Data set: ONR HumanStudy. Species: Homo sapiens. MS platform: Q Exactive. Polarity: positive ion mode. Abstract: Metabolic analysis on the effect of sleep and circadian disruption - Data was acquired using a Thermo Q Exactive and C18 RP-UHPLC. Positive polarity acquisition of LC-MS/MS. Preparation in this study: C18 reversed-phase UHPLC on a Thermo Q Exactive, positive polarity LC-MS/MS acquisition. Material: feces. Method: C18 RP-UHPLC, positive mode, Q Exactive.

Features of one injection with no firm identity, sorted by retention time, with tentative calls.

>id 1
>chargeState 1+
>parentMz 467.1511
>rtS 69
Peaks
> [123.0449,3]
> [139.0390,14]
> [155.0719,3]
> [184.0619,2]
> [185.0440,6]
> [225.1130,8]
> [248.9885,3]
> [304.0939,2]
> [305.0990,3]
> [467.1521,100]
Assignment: Ion C20H28NaO11+, likely [M+Na]+ of C20H28O11; structure open. This ion alone may not settle the call. Estimated probability 0.79.
Peaks: m/z 123.0449 C7H7O2+; m/z 139.0390 C7H7O3+; m/z 185.0440 C8H9O5+; m/z 225.1130 C12H17O4+; m/z 248.9885 C7H5O10+; m/z 305.0990 C14H18NaO6+; m/z 467.1521 precursor

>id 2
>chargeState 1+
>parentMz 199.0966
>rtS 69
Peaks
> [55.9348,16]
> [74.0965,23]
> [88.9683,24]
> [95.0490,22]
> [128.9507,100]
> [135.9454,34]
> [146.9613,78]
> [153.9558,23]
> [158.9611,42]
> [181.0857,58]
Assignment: The ion is C10H15O4+. This scan alone may not settle the call. Some main peaks are unassigned, so the spectrum may be mixed.

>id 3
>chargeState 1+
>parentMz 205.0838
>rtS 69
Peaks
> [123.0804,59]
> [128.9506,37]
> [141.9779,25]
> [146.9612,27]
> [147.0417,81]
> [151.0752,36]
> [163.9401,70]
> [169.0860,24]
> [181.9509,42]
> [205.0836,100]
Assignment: Best ion formula, uncertain: C10H14NaO3+. Some main peaks are unassigned, so the spectrum may be mixed.

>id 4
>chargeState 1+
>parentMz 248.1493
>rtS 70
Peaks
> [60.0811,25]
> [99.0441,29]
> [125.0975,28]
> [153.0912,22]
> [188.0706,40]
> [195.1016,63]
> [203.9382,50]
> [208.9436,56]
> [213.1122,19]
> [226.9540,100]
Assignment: The ion is C11H22NO5+. Some main peaks are unassigned, so the spectrum may be mixed.

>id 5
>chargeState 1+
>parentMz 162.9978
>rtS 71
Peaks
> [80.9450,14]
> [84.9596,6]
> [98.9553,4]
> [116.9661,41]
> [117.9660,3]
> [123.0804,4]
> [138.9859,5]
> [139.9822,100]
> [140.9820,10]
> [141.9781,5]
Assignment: Reads as inorganic or metal-containing ion. Estimated probability 0.80.

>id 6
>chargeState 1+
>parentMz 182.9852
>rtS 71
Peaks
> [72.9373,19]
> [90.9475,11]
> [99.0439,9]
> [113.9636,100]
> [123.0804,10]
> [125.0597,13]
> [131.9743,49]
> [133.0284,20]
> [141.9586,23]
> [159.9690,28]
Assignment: Reads as inorganic or metal-containing ion. Estimated probability 0.80.

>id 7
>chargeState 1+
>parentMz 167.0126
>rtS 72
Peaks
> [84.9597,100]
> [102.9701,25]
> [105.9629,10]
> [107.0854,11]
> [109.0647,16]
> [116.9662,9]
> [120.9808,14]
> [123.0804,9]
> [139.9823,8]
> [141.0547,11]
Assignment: Reads as inorganic or metal-containing ion. This scan alone may not settle the call. Estimated probability 0.78.

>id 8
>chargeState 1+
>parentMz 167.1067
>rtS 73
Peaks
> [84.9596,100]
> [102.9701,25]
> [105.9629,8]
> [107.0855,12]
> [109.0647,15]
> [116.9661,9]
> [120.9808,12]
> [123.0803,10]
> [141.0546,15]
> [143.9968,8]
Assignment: Ion C10H15O2+, likely [M+H]+ of C10H14O2; structure open. Some main peaks are unassigned, so the spectrum may be mixed.

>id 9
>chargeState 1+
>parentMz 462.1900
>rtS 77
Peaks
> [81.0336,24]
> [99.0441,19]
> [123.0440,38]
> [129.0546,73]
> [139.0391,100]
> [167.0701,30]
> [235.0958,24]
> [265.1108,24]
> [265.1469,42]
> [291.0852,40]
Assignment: Ranked ion formulas (unconfirmed): C19H32N3O8S+ (100% of fragment height).

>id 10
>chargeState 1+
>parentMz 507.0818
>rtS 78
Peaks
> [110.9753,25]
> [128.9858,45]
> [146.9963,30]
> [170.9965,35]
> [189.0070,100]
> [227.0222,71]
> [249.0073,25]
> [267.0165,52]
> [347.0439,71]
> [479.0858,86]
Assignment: Reads as metal adduct ion. Estimated probability 0.75.

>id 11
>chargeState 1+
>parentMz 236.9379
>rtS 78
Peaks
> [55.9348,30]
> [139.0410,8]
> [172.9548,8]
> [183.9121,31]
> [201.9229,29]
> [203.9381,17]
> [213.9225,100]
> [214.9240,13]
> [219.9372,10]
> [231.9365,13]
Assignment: Reads as inorganic or metal-containing ion. Estimated probability 0.80.

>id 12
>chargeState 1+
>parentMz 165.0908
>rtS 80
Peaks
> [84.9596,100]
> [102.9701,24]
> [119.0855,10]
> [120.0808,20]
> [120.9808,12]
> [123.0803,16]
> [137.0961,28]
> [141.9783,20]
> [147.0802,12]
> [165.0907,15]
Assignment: Losses from the precursor: H2O to 147.0802, CO to 137.0961, CH2O2 to 119.0855. Small ions: 120.0808 C8H10N+, 119.0855 C9H11+. Commonly read as 120.0808 (phenylalanine immonium), though other structures fit.

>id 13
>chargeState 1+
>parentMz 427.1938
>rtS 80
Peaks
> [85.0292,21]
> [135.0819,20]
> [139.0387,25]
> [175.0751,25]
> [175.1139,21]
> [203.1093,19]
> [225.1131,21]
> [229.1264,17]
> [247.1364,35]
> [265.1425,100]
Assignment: Best ion formula, uncertain: C21H31O9+. This ion alone may not settle the call. Estimated probability 0.51.
Peaks: m/z 85.0292 C4H5O2+; m/z 139.0387 C7H7O3+; m/z 175.0751 C11H11O2+; m/z 225.1131 C12H17O4+; m/z 265.1425 C15H21O4+

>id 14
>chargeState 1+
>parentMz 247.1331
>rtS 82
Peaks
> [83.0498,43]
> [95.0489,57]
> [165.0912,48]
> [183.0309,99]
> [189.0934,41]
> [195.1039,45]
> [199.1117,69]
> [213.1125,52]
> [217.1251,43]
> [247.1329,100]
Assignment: The ion is C15H19O3+. This scan alone may not settle the call.

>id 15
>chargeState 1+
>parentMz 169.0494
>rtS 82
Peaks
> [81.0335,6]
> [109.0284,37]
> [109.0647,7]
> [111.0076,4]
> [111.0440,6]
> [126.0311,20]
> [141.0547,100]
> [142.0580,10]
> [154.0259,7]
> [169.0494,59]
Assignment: Ion C8H9O4+, likely [M+H]+ of C8H8O4; structure open. Estimated probability 0.83.
Peaks: m/z 81.0335 C5H5O+ loss of C3H4O3; m/z 109.0284 C6H5O2+ loss of C2H4O2; m/z 111.0440 C6H7O2+ loss of C2H2O2; m/z 126.0311 C6H6O3+•; m/z 141.0547 C7H9O3+ loss of CO; m/z 169.0494 precursor
Candidates for C8H8O4 [M+H]+, with the chance of each: 2,6-Dimethoxyquinone, COC1=CC(=O)C=C(OC)C1=O 30%; 2,5-Dimethoxy-1,4-benzoquinone, COC1=CC(=O)C(OC)=CC1=O 17%; 4,5-dimethoxycyclohexa-3,5-diene-1,2-dione, COC1=CC(=O)C(=O)C=C1OC 9%; 3,5-dimethoxycyclohexa-3,5-diene-1,2-dione, COC1=CC(=O)C(=O)C(OC)=C1 5%; other 39%

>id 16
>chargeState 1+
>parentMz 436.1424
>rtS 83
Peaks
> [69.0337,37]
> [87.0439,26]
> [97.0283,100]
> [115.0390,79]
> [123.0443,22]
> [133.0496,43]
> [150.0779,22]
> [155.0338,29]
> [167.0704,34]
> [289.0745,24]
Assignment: Ion C17H26NO12+, likely [M+NH4]+ of C17H22O12; structure open. This scan alone may not settle the call. Estimated probability 0.70.
Peaks: m/z 69.0337 C4H5O+; m/z 87.0439 C4H7O2+; m/z 97.0283 C5H5O2+; m/z 115.0390 C5H7O3+; m/z 123.0443 C7H7O2+; m/z 133.0496 C5H9O4+; m/z 155.0338 C7H7O4+; m/z 167.0704 C9H11O3+; m/z 289.0745 C8H17O11+

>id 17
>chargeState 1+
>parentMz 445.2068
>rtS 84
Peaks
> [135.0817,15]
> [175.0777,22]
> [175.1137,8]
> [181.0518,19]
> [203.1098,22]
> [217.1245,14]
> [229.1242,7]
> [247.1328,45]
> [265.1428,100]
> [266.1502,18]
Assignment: Ion C21H33O10+, likely [M+H]+ of C21H32O10; structure open. Likely class: Prenol lipids. This scan alone may not settle the call. Estimated probability 0.91.
Peaks: m/z 247.1328 C15H19O3+; m/z 265.1428 C15H21O4+; m/z 266.1502 C15H22O4+•
Candidates for C21H32O10 [M+H]+, with the chance of each: dihydrophaseic acid 4-O-glucoside, CC(C=CC1(O)C2(C)COC1(C)CC(OC1OC(CO)C(O)C(O)C1O)C2)=CC(=O)O 42%; CC1C2(OC3OC(CO)C(O)C(O)C3O)CC34CC(=O)OC3(CC(O)C4C)C1(C)CO2 4%; other 54%

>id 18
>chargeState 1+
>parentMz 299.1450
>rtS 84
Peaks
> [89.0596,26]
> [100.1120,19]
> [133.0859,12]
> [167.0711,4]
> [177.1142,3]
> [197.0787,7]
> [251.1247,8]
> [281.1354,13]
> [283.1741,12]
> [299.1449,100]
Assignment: Ion C13H24NaO6+, likely [M+Na]+ of C13H24O6; structure open. Estimated probability 0.89.
Peaks: m/z 89.0596 C4H9O2+; m/z 133.0859 C6H13O3+; m/z 197.0787 C8H14NaO4+; m/z 251.1247 C12H20NaO4+ loss of CH4O2; m/z 281.1354 C13H22NaO5+ loss of H2O; m/z 299.1449 precursor

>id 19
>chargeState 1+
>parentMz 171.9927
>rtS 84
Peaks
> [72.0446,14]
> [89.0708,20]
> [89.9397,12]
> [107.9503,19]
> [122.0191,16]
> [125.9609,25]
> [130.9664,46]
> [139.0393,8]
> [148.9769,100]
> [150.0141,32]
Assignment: Reads as inorganic or metal-containing ion. Estimated probability 0.80.

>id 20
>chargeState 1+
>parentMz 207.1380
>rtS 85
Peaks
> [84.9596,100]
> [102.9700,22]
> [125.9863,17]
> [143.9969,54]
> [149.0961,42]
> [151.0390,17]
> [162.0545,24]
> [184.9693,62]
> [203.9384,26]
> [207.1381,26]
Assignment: The ion is C13H19O2+. This scan alone may not settle the call. Some main peaks are unassigned, so the spectrum may be mixed.

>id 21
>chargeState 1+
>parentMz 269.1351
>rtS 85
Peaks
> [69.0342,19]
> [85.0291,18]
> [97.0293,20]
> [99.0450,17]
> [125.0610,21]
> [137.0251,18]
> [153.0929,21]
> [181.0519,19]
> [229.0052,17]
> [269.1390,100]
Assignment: Small ions: 99.0450 C5H7O2+, 85.0291 C4H5O2+, 69.0342 C4H5O+.

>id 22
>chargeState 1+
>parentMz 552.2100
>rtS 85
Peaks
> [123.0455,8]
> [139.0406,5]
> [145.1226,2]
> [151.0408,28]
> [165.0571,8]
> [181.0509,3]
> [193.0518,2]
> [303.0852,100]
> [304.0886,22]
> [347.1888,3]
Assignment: Best ion formula, uncertain: C26H34NO12+. Estimated probability 0.83.
Peaks: m/z 303.0852 C16H15O6+

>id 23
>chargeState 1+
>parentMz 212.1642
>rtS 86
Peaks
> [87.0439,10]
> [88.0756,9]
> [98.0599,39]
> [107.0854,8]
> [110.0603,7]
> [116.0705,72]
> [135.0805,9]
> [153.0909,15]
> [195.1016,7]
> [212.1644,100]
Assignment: Ion C12H22NO2+, likely [M+H]+ of C12H21NO2; structure open. Estimated probability 0.80.
Peaks: m/z 87.0439 C4H7O2+; m/z 88.0756 C4H10NO+; m/z 98.0599 C5H8NO+; m/z 107.0854 C8H11+; m/z 110.0603 C6H8NO+; m/z 116.0705 C5H10NO2+ loss of C7H12; m/z 135.0805 C9H11O+ loss of C3H11NO; m/z 153.0909 C9H13O2+ loss of C3H9N; m/z 212.1644 precursor

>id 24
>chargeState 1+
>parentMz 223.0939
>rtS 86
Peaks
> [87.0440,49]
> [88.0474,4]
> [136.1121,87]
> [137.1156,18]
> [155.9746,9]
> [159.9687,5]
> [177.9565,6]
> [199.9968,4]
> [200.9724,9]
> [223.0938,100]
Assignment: Ion C10H16NaO4+, likely [M+Na]+ of C10H16O4; structure open.

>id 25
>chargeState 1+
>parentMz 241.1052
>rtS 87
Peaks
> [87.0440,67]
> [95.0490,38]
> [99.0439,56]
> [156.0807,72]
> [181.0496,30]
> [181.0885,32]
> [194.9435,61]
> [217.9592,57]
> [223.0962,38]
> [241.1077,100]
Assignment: Best ion formula, uncertain: C12H17O5+.

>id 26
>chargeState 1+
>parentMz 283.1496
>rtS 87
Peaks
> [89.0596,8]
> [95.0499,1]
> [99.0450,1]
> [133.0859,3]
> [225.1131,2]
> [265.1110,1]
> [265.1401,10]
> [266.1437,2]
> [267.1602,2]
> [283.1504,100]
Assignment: Best ion formula, uncertain: C13H24NaO5+. Estimated probability 0.87.
Peaks: m/z 89.0596 C4H9O2+; m/z 95.0499 C6H7O+; m/z 99.0450 C5H7O2+; m/z 133.0859 C6H13O3+; m/z 265.1401 C13H22NaO4+ loss of H2O; m/z 283.1504 precursor

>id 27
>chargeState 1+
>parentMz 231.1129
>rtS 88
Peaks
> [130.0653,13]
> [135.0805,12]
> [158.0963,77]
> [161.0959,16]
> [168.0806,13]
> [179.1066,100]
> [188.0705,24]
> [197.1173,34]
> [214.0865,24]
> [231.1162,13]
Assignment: The ion is C13H15N2O2+. Estimated probability 1.00.
Peaks: m/z 130.0653 C9H8N+; m/z 135.0805 C9H11O+ loss of C4H4N2O; m/z 158.0963 C11H12N+ loss of C2H3NO2; m/z 161.0959 C11H13O+ loss of C2H2N2O; m/z 168.0806 C12H10N+ loss of CH5NO2; m/z 188.0705 C11H10NO2+ loss of C2H5N; m/z 214.0865 C13H12NO2+ loss of NH3

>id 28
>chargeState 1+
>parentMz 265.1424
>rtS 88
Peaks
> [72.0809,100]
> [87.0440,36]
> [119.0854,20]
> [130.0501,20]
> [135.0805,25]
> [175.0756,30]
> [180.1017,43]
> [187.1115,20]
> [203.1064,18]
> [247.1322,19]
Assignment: Best ion formula, uncertain: C15H21O4+. Estimated probability 0.79.
Peaks: m/z 87.0440 C4H7O2+; m/z 119.0854 C9H11+; m/z 135.0805 C9H11O+; m/z 175.0756 C11H11O2+ loss of C4H10O2; m/z 187.1115 C13H15O+ loss of C2H6O3; m/z 203.1064 C13H15O2+ loss of C2H6O2; m/z 247.1322 C15H19O3+ loss of H2O

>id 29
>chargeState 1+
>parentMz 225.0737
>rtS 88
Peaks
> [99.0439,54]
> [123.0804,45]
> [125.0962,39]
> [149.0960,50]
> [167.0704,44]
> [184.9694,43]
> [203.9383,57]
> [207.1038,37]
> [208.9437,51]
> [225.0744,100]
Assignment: Best ion formula, uncertain: C11H13O5+. This ion alone may not settle the call. Estimated probability 0.70.
Peaks: m/z 99.0439 C5H7O2+; m/z 167.0704 C9H11O3+ loss of C2H2O2; m/z 225.0744 precursor

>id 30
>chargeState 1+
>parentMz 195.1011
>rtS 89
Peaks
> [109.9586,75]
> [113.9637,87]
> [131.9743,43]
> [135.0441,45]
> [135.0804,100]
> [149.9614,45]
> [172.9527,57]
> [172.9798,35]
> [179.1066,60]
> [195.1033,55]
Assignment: Losses from the precursor: C2H4O2 to 135.0804.

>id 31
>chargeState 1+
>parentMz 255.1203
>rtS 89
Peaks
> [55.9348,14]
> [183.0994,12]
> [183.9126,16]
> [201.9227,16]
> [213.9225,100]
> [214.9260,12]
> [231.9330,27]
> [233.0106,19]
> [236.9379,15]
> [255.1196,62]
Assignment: Best ion formula, uncertain: C11H20NaO5+. This scan alone may not settle the call. Some main peaks are unassigned, so the spectrum may be mixed.

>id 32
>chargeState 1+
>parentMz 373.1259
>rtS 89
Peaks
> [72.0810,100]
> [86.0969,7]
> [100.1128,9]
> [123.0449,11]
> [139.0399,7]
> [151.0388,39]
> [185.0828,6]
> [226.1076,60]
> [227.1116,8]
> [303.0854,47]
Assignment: Small ions: 123.0449 C7H7O2+, 100.1128 C6H14N+, 86.0969 C5H12N+, 72.0810 C4H10N+. Ranked ion formulas (unconfirmed): C12H25N2O9S+ (92% of fragment height).

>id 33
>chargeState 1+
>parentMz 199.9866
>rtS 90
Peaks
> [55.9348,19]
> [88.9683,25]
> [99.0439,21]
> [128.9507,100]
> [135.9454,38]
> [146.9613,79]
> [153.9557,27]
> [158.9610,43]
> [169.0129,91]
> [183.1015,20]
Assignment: Reads as metal adduct ion. Estimated probability 0.62.

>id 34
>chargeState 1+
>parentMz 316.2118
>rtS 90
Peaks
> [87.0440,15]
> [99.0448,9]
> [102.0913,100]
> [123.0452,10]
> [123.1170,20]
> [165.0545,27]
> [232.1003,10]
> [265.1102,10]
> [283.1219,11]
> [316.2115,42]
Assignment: Best ion formula, uncertain: C16H30NO5+. Estimated probability 0.79.
Peaks: m/z 87.0440 C4H7O2+; m/z 99.0448 C5H7O2+; m/z 102.0913 C5H12NO+; m/z 123.1170 C9H15+; m/z 165.0545 C9H9O3+; m/z 316.2115 precursor
Candidates for C16H29NO5 [M+H]+, with the chance of each: COC(=O)CCC(=O)OCCN1C(C)(C)CC(O)CC1(C)C 14%; other 86%
